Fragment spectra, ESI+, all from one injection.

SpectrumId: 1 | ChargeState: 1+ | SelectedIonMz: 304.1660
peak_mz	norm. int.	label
55.0545	11	C4H7+
72.0808	70	C4H10N+
98.0602	7	C5H8NO+
115.0540	3
116.0705	6	C5H10NO2+ (loss of C11H12N2O)
118.0653	4
127.0867	5	C6H11N2O+ (loss of C10H11NO2)
130.0651	20	C9H8N+ (loss of C7H14N2O3)
132.0808	49	C9H10N+ (loss of C7H12N2O3)
142.0654	7	C10H8N+ (loss of C6H14N2O3)
144.0808	39	C10H10N+ (loss of C6H12N2O3)
146.0602	16	C9H8NO+ (loss of C7H14N2O2)
159.0917	100	C10H11N2+ (loss of C6H11NO3)
160.0755	5	C10H10NO+ (loss of C6H12N2O2)
170.0600	21	C11H8NO+ (loss of C5H14N2O2)
188.0706	41	C11H10NO2+ (loss of C5H12N2O)
205.0972	33	C11H13N2O2+ (loss of C5H9NO)
259.1448	5	C15H19N2O2+ (loss of CH3NO)
287.1389	57	C16H19N2O3+ (loss of NH3)
304.1652	23	precursor
Annotation: [M+H]+ of C16H21N3O3; probably Val-trp, CC(C)C(N)C(=O)NC(Cc1c[nH]c2ccccc12)C(=O)O or a near isomer. Class: Carboxylic acids and derivatives. Eluted at 221 s.
Ranked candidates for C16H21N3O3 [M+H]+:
- Val-trp, CC(C)C(N)C(=O)NC(Cc1c[nH]c2ccccc12)C(=O)O: 0.73
- tryptophylvaline, CC(C)C(NC(=O)C(N)Cc1c[nH]c2ccccc12)C(=O)O: 0.04
- 2-(2-aminopentanoylamino)-3-(1H-indol-3-yl)propanoic acid, CCCC(N)C(=O)NC(Cc1c[nH]c2ccccc12)C(=O)O: 0.03
- none of these: 0.20

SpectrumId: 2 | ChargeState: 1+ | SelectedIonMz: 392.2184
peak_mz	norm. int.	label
70.0652	100	C4H8N+
86.0964	7	C5H12N+
91.0542	5	C7H7+
119.0492	4	C8H7O+
127.0868	4	C6H11N2O+
136.0758	23	C8H10NO+
229.1546	45	C11H21N2O3+ (loss of C9H9NO2)
233.1285	9	C13H17N2O2+ (loss of C7H13NO3)
261.1235	9	C14H17N2O3+ (loss of C6H13NO2)
392.2178	19	precursor
Annotation: Tentatively Tyr-Pro-Ile, CCC(C)C(NC(=O)C1CCCN1C(=O)C(N)Cc1ccc(O)cc1)C(=O)O or a related isomer (C20H29N3O5, [M+H]+). Eluted at 229 s.
Ranked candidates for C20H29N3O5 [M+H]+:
- Tyr-Pro-Ile, CCC(C)C(NC(=O)C1CCCN1C(=O)C(N)Cc1ccc(O)cc1)C(=O)O: 0.19
- Tyr-Pro-Leu, CC(C)CC(NC(=O)C1CCCN1C(=O)C(N)Cc1ccc(O)cc1)C(=O)O: 0.18
- none of these: 0.63

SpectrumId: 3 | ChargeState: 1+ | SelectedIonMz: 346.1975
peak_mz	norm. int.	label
70.0652	12	C4H8N+
72.0808	56	C4H10N+
86.0964	75	C5H12N+
88.0392	15	C3H6NO2+
96.0807	4
98.0237	7	C4H4NO2+
100.0396	4	C4H6NO2+
118.0862	8	C5H12NO2+
120.0809	13	C8H10N+
127.0866	10	C6H11N2O+
132.1021	6	C6H14NO2+
138.0913	4	C8H12NO+
141.1023	11	C7H13N2O+
142.0864	17	C7H12NO2+
156.1020	9	C8H14NO2+ (loss of C7H14N2O4)
169.0972	4
183.1127	8	C9H15N2O2+ (loss of C6H13NO4)
184.0965	5	C9H14NO3+ (loss of C6H14N2O3)
187.1078	61	C8H15N2O3+ (loss of C7H13NO3)
201.1234	100	C9H17N2O3+ (loss of C6H11NO3)
215.1026	25	C9H15N2O4+ (loss of C6H13NO2)
229.1181	35	C10H17N2O4+ (loss of C5H11NO2)
Annotation: Tentatively Asp-Leu-Val, CC(C)CC(NC(=O)C(N)CC(=O)O)C(=O)NC(C(=O)O)C(C)C or a related isomer (C15H27N3O6, [M+H]+). Eluted at 224 s.
Ranked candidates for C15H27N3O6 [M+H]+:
- Asp-Leu-Val, CC(C)CC(NC(=O)C(N)CC(=O)O)C(=O)NC(C(=O)O)C(C)C: 0.08
- Asp-Ile-Val, CCC(C)C(NC(=O)C(N)CC(=O)O)C(=O)NC(C(=O)O)C(C)C: 0.07
- none of these: 0.85

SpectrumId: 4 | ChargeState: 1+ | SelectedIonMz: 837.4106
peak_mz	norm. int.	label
70.0652	100	C4H8N+
74.0601	19	C3H8NO+
84.0443	28	C4H6NO+
86.0964	69	C5H12N+
87.0553	13	C3H7N2O+
101.0708	19	C4H9N2O+
102.0551	20	C4H8NO2+
113.0708	20	C5H9N2O+
115.0866	38	C5H11N2O+
120.0810	40	C8H10N+
127.0503	26	C5H7N2O2+
142.1226	14	C8H16NO+
155.0451	22	C6H7N2O3+
166.0861	11	C9H12NO2+
172.0717	27	C6H10N3O3+
187.1440	88	C9H19N2O2+
441.1719	12
515.2483	16
629.3284	12
794.4031	18	C35H56N9O12+ (loss of HNCO)
820.3852	17	C36H54N9O13+ (loss of NH3)
837.4079	38	precursor
Annotation: Ion formula probably C36H57N10O13+. Class: Carboxylic acids and derivatives. Eluted at 228 s.

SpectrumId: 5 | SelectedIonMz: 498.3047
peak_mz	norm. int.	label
70.0652	41	C4H8N+
72.0808	9	C4H10N+
84.0444	14	C4H6NO+
86.0964	41	C5H12N+
95.0604	5	C5H7N2+
112.0869	14	C5H10N3+
113.0709	2	C5H9N2O+
115.0866	9	C5H11N2O+
118.0862	2	C5H12NO2+
129.0660	3	C5H9N2O2+
129.1020	2	C6H13N2O+
140.0818	3	C6H10N3O+
181.0972	5	C9H13N2O2+
206.0921	2	C10H12N3O2+
209.0921	4	C10H13N2O3+
231.1710	2	C11H23N2O3+
240.1463	6	C10H18N5O2+
251.1133	6	C11H15N4O3+
268.1403	11	C11H18N5O3+
286.1511	10	C11H20N5O4+
399.2351	6	C17H31N6O5+ (loss of C5H9NO)
498.3025	100	precursor
Annotation: C22H40N7O6+; most likely C22H39N7O6 as [M+H]+. No structure assigned. Class: Polypeptides. Eluted at 228 s.
Ranked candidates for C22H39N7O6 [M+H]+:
- CC(C)CC(NC(=O)C(CCCNC(=N)N)NC(=O)C1CCC(=O)N1)C(=O)NC(C(=O)O)C(C)C (in silico): 0.12
- none of these: 0.88

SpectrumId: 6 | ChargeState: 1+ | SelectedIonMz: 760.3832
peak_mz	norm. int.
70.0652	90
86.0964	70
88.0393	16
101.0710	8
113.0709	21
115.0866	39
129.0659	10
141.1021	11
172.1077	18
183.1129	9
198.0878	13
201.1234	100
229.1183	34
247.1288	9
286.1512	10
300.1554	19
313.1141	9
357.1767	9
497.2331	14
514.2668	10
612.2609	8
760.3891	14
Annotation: By mass alone: 172.1077 C7H14N3O2+, 129.0659 C5H9N2O2+, 115.0866 C5H11N2O+, 113.0709 C5H9N2O+, 101.0710 C4H9N2O+, 88.0393 C3H6NO2+, 86.0964 C5H12N+, 70.0652 C4H8N+. Possible markers: 86.0964 (leucine or isoleucine immonium), 70.0652 (proline immonium). No confident formula. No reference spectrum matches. Eluted at 231 s.

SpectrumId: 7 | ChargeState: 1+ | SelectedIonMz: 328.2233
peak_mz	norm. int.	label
70.0652	100	C4H8N+
72.0808	11	C4H10N+
86.0965	10	C5H12N+
99.0441	7	C5H7O2+
169.1336	4
183.1493	3
197.1286	6	C10H17N2O2+ (loss of C6H13NO2)
211.1440	4	C11H19N2O2+ (loss of C5H11NO2)
215.1389	29	C10H19N2O3+ (loss of C6H11NO)
229.1546	30	C11H21N2O3+ (loss of C5H9NO)
328.2228	18	precursor
Annotation: Tentatively CCC(C)C(NC(=O)C1CCCN1C(=O)C(N)C(C)C)C(=O)O or a related isomer (C16H29N3O4, [M+H]+). Eluted at 221 s.
Ranked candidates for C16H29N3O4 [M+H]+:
- Ile-Pro-Val, CCC(C)C(N)C(=O)N1CCCC1C(=O)NC(C(=O)O)C(C)C: 0.28
- Leu-Pro-Val, CC(C)CC(N)C(=O)N1CCCC1C(=O)NC(C(=O)O)C(C)C: 0.10
- CCC(C)C(NC(=O)C1CCCN1C(=O)C(N)C(C)C)C(=O)O: 0.03
- none of these: 0.59

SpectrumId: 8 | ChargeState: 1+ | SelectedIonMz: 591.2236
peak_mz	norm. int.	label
56.0498	64	C3H6N+
70.0652	10	C4H8N+
74.0601	7	C3H8NO+
84.0444	100	C4H6NO+
101.0710	20	C4H9N2O+
129.0659	45	C5H9N2O2+
130.0650	11	C9H8N+
146.0603	18	C9H8NO+
159.0917	30	C10H11N2+
167.0819	11	C8H11N2O2+
188.0706	17	C11H10NO2+
195.0764	20	C9H11N2O3+
195.0922	8	C13H11N2+
212.1029	22	C9H14N3O3+
222.0874	32	C10H12N3O3+
240.0977	41	C10H14N3O4+
288.1334	11
295.1396	10
323.1331	7	C18H19N4S+
352.1323	40
387.1329	76
527.2247	19	C25H31N6O7+ (loss of CH4OS)
Annotation: C26H35N6O8S+; most likely C26H34N6O8S as [M+H]+. No structure assigned. This scan alone may not settle the call. Eluted at 231 s.
Ranked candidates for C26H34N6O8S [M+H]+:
- CS(=O)CCC(NC(=O)C(CCC(N)=O)NC(=O)C1CCC(=O)N1)C(=O)NC(Cc1c[nH]c2ccccc12)C(=O)O (in silico): 0.12
- none of these: 0.88

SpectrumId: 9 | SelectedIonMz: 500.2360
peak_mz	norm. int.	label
70.0652	30	C4H8N+
72.0808	6	C4H10N+
83.0603	5	C4H7N2+
84.0444	100	C4H6NO+
84.0808	4	C5H10N+
86.0964	38	C5H12N+
101.0710	33	C4H9N2O+
102.0550	10	C4H8NO2+
129.0660	12	C5H9N2O2+
132.1020	8	C6H14NO2+
167.0813	6	C8H11N2O2+
195.0769	8	C9H11N2O3+
197.1284	9	C10H17N2O2+
213.0872	7	C9H13N2O4+
230.1137	8	C9H16N3O4+
240.0980	8	C10H14N3O4+
241.0820	15	C10H13N2O5+
242.1498	10	C11H20N3O3+
243.1335	14	C11H19N2O4+
258.1078	5	C10H16N3O5+
260.1596	6	C11H22N3O4+
369.1399	29	C15H21N4O7+ (loss of C6H13NO2)
Annotation: C21H34N5O9+; most likely C21H33N5O9 as [M+H]+. No structure assigned. Eluted at 222 s.

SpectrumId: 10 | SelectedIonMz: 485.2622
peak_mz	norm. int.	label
69.0699	7	C5H9+
70.0652	49	C4H8N+
72.0808	16	C4H10N+
84.0443	70	C4H6NO+
84.0808	5	C5H10N+
86.0964	98	C5H12N+
101.0708	4
110.0712	12	C5H8N3+
120.0810	5	C8H10N+
129.0659	35	C5H9N2O2+
129.1018	3
132.1018	37	C6H14NO2+
141.0659	3
155.0820	3
169.1341	3
186.0875	7	C7H12N3O3+
197.1285	72	C10H17N2O2+
225.1236	8	C11H17N2O3+
229.1543	38	C11H21N2O3+
243.1336	100	C11H19N2O4+
Annotation: Ion formula probably C22H37N4O8+. Eluted at 225 s.

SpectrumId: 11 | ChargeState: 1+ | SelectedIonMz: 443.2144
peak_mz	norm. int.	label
55.0545	4
56.0497	3
70.0652	54	C4H8N+
72.0808	45	C4H10N+
84.0444	57	C4H6NO+
86.0964	100	C5H12N+
102.0551	15	C4H8NO2+
118.0861	3
129.0659	4	C5H9N2O2+
132.1020	48	C6H14NO2+
155.0818	4
157.1339	5	C8H17N2O+
167.0823	7	C8H11N2O2+
195.0768	8	C9H11N2O3+
203.1391	49	C9H19N2O3+
213.0867	5	C9H13N2O4+
229.1546	32	C11H21N2O3+
241.0824	10	C10H13N2O5+
284.1243	7	C12H18N3O5+ (loss of C7H13NO3)
312.1194	19	C13H18N3O6+ (loss of C6H13NO2)
397.2070	5	C18H29N4O6+ (loss of CH2O2)
Annotation: C19H31N4O8+; most likely C19H30N4O8 as [M+H]+. No structure assigned. Class: Polypeptides. Eluted at 229 s.

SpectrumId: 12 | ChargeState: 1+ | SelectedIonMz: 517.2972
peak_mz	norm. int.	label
70.0651	100	C4H8N+
72.0808	91	C4H10N+
74.0600	36	C3H8NO+
84.0444	26	C4H6NO+
86.0964	43	C5H12N+
87.0552	18	C3H7N2O+
99.0552	29	C4H7N2O+
112.0870	20	C5H10N3+
129.1022	17	C6H13N2O+
141.0658	48	C6H9N2O2+
155.1174	19	C8H15N2O+
169.0605	47	C7H9N2O3+
173.1283	57	C8H17N2O2+
186.0874	82	C7H12N3O3+
198.0875	30	C8H12N3O3+
201.1233	35	C9H17N2O3+
252.0973	25	C11H14N3O4+
269.1244	79
287.1350	66	C11H19N4O5+
368.1923	80	C16H26N5O5+ (loss of C6H15NO3)
386.2030	45	C16H28N5O6+ (loss of C6H13NO2)
499.2886	24	C22H39N6O7+ (loss of H2O)
Annotation: Tentatively CC(C)CC(NC(=O)C(NC(=O)C(NC(=O)C(CC(N)=O)NC(=O)C(C)N)C(C)O)C(C)C)C(=O)O or a related isomer (C22H40N6O8, [M+H]+). Class: Carboxylic acids and derivatives. Eluted at 225 s.
Ranked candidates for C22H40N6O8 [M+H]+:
- CC(C)CC(NC(=O)C(NC(=O)C(NC(=O)C(CC(N)=O)NC(=O)C(C)N)C(C)O)C(C)C)C(=O)O: 0.11
- none of these: 0.89

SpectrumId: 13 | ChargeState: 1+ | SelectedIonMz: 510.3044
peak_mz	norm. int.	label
70.0652	4
83.0603	9	C4H7N2+
84.0442	3
86.0964	17	C5H12N+
93.0447	6	C5H5N2+
95.0603	7	C5H7N2+
110.0713	100	C5H8N3+
138.0662	5	C6H8N3O+
178.1340	24	C10H16N3+
206.1288	3
223.1552	24	C11H19N4O+
242.1497	8	C11H20N3O3+
243.1337	3
251.1501	36
260.1607	4
361.1984	8	C17H25N6O3+ (loss of C6H15NO3)
379.2086	4	C17H27N6O4+ (loss of C6H13NO2)
492.2928	4	C23H38N7O5+ (loss of H2O)
510.3032	45	precursor
Annotation: C23H40N7O6+; most likely C23H39N7O6 as [M+H]+. No structure assigned. Eluted at 222 s.

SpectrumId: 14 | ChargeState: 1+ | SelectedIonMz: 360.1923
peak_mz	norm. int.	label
70.0652	100	C4H8N+
72.0808	4
86.0963	6	C5H12N+
116.0706	13	C5H10NO2+
120.0808	31	C8H10N+
213.1233	28	C10H17N2O3+ (loss of C9H9NO)
217.1335	15	C13H17N2O+ (loss of C6H9NO3)
245.1286	21	C14H17N2O2+ (loss of C5H9NO2)
360.1902	8	precursor
Annotation: [M+H]+ of C19H25N3O4; probably Phe-Pro-Pro, NC(Cc1ccccc1)C(=O)N1CCCC1C(=O)N1CCCC1C(=O)O or a near isomer. Class: Polypeptides. Eluted at 233 s.
Ranked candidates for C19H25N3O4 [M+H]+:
- Phe-Pro-Pro, NC(Cc1ccccc1)C(=O)N1CCCC1C(=O)N1CCCC1C(=O)O: 0.73
- none of these: 0.27

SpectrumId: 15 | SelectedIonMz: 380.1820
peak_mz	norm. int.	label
72.0808	18	C4H10N+
88.0393	8	C3H6NO2+
91.0542	9	C7H7+
98.0239	3
103.0541	4
118.0863	6	C5H12NO2+
120.0809	100	C8H10N+
130.0652	26	C9H8N+
144.0809	6	C10H10N+
172.0757	8	C11H10NO+
175.0867	19	C10H11N2O+
190.0863	9	C11H12NO2+ (loss of C7H14N2O4)
217.0971	6	C12H13N2O2+ (loss of C6H13NO4)
218.0809	3
235.1076	88	C12H15N2O3+ (loss of C6H11NO3)
263.1026	24	C13H15N2O4+ (loss of C5H11NO2)
Annotation: Tentatively Asp-Phe-Val, CC(C)C(NC(=O)C(Cc1ccccc1)NC(=O)C(N)CC(=O)O)C(=O)O or a related isomer (C18H25N3O6, [M+H]+). Class: Polypeptides. Eluted at 229 s.
Ranked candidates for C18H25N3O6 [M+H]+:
- Asp-Phe-Val, CC(C)C(NC(=O)C(Cc1ccccc1)NC(=O)C(N)CC(=O)O)C(=O)O: 0.66
- none of these: 0.34

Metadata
Species: Homo sapiens
Acquired on: Q Exactive
This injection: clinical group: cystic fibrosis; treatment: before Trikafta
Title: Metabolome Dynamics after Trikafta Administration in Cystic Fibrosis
